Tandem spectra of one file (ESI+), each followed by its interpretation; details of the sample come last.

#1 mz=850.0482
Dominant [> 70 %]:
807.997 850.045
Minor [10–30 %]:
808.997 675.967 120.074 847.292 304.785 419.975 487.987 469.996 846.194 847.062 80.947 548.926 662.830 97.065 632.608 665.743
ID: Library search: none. No confident formula. Precursor loses C3H6 to 807.997. Retention time: 342 s.

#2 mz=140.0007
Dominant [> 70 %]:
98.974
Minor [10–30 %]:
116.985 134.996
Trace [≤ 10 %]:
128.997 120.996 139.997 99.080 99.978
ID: Likely inorganic or metal-containing ion. Retention time: 328 s.

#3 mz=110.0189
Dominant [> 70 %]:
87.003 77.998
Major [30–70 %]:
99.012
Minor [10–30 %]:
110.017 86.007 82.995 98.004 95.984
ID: Probably not a sample metabolite as such: magnesium adduct ion, MgC2H7O2Na+. A better scan would help confirm this. Retention time: 340 s.

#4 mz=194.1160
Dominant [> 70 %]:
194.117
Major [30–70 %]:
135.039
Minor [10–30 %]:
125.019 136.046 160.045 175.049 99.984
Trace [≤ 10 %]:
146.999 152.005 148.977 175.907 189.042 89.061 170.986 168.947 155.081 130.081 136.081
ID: Ion formula probably C11H16NO2+. A better scan would help confirm this. Retention time: 314 s.

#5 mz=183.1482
Dominant [> 70 %]:
156.138 [C9H18NO+ loss of HCN]
Major [30–70 %]:
183.148 [C10H19N2O+ (precursor)] 141.957
Minor [10–30 %]:
97.970 113.961 159.966
Trace [≤ 10 %]:
101.003 109.989 179.034 179.002 81.066 143.982 157.139 155.829 161.033 158.960
ID: C10H19N2O+; most likely C10H18N2O as [M+H]+. No structure assigned. A better scan would help confirm this. Retention time: 310 s.

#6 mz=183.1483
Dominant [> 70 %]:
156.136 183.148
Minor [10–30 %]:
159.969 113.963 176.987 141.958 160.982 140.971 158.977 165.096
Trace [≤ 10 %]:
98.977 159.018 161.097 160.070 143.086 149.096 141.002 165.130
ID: Ion formula C10H19N2O+; adduct and structure open. A better scan would help confirm this. Much of the strong signal is not assigned to this ion. Retention time: 316 s.

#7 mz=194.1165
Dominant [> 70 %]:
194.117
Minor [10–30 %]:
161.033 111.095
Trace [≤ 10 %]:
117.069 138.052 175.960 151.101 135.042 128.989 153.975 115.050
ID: Ion formula probably C11H16NO2+. Retention time: 349 s.

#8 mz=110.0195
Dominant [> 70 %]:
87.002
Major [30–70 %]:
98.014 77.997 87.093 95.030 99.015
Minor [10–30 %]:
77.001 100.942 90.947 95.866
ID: Probably not a sample metabolite as such: magnesium adduct ion, MgC2H7O2Na+. A better scan would help confirm this. Retention time: 337 s.

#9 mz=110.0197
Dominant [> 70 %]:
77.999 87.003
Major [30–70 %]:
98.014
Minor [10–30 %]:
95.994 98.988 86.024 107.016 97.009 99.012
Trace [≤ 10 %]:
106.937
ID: Probably not a sample metabolite as such: magnesium adduct ion, MgC2H7O2Na+. A better scan would help confirm this. Retention time: 359 s.

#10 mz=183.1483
Dominant [> 70 %]:
156.137 [C9H18NO+ loss of HCN]
Major [30–70 %]:
183.149 [C10H19N2O+ (precursor)] 141.960
Minor [10–30 %]:
159.968
Trace [≤ 10 %]:
177.987 180.069 101.941 159.017 161.024 142.045 157.136 85.101 [C6H13+ loss of C4H6N2O] 98.975 122.950 135.992 142.028 119.005 124.038
ID: Ion formula probably C10H19N2O+. This spectrum alone may not be enough to confirm it. Retention time: 320 s.

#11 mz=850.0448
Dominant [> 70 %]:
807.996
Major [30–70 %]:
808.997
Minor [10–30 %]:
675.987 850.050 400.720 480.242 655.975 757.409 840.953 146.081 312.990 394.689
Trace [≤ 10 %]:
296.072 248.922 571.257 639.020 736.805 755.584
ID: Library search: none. No confident formula. Precursor loses C3H6 to 807.996. Retention time: 340 s.

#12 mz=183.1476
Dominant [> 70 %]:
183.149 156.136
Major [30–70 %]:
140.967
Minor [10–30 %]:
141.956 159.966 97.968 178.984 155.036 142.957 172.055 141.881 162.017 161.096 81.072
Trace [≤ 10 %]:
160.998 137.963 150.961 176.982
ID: Ion formula C10H19N2O+; adduct and structure open. A better scan would help confirm this. Much of the strong signal is not assigned to this ion. Retention time: 318 s.

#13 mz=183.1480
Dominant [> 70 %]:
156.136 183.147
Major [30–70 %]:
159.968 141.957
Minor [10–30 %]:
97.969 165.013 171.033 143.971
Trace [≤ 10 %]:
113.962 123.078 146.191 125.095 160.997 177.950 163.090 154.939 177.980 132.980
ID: Ion formula C10H19N2O+; adduct and structure open. A better scan would help confirm this. Much of the strong signal is not assigned to this ion. Retention time: 321 s.

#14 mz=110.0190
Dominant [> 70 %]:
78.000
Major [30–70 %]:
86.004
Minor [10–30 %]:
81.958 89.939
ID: Probably not a sample metabolite as such: magnesium adduct ion, MgC2H7O2Na+. A better scan would help confirm this. Retention time: 352 s.

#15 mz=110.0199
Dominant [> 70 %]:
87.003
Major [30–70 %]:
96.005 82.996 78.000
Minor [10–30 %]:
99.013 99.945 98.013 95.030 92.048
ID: Probably not a sample metabolite as such: magnesium adduct ion, MgC2H7O2Na+. A better scan would help confirm this. Retention time: 356 s.

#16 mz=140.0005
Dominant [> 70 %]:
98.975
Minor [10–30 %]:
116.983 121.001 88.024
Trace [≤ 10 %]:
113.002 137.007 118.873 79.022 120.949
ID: Likely inorganic or metal-containing ion. Retention time: 297 s.

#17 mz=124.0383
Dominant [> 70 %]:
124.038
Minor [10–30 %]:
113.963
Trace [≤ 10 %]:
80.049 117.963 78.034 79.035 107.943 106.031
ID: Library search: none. No confident formula. Precursor loses CO2 to 80.049, CH2O2 to 78.034. Retention time: 309 s.

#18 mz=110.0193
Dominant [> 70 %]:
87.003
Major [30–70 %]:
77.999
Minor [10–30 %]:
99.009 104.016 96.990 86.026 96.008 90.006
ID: Probably not a sample metabolite as such: magnesium adduct ion, MgC2H7O2Na+. Retention time: 304 s.

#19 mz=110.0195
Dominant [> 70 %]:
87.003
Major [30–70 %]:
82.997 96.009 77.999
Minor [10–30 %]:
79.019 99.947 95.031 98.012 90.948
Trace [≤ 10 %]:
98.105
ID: Probably not a sample metabolite as such: magnesium adduct ion, MgC2H7O2Na+. A better scan would help confirm this. Retention time: 305 s.

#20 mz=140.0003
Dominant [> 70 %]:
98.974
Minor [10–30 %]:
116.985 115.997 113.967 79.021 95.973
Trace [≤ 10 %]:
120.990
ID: Likely inorganic or metal-containing ion. Retention time: 360 s.

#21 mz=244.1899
Dominant [> 70 %]:
226.180 [C13H24NO2+ loss of H2O]
Minor [10–30 %]:
227.184 244.192 [C13H26NO3+ (precursor)]
Trace [≤ 10 %]:
221.925 97.066 [C6H9O+] 86.099 124.111 [C8H14N+] 161.038 163.024 83.085 [C6H11+] 158.972 173.981 82.063 112.048 227.157 180.172 181.147 198.188
ID: C13H26NO3+; most likely C13H25NO3 as [M+H]+. No structure assigned. Retention time: 358 s.

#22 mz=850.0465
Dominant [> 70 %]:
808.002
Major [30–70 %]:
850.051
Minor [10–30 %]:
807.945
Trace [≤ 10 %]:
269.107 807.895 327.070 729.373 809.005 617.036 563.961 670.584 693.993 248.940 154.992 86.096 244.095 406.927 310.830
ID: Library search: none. No confident formula. Precursor loses C3H6 to 808.002. Retention time: 328 s.

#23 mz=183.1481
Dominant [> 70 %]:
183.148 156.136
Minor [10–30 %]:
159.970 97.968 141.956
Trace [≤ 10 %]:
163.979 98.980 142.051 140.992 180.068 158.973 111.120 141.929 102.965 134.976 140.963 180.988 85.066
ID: Ion formula C10H19N2O+; adduct and structure open. A better scan would help confirm this. Much of the strong signal is not assigned to this ion. Retention time: 319 s.

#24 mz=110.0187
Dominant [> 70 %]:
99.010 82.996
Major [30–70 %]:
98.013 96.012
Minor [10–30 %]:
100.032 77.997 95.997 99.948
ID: Probably not a sample metabolite as such: magnesium adduct ion, MgC2H7O2Na+. A better scan would help confirm this. Retention time: 338 s.

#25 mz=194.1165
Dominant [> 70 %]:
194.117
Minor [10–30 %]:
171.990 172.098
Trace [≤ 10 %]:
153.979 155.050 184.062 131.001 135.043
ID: Ion formula probably C11H16NO2+. A better scan would help confirm this. Retention time: 316 s.

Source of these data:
Acquired on: maXis
Sample: run type: blank
Dataset: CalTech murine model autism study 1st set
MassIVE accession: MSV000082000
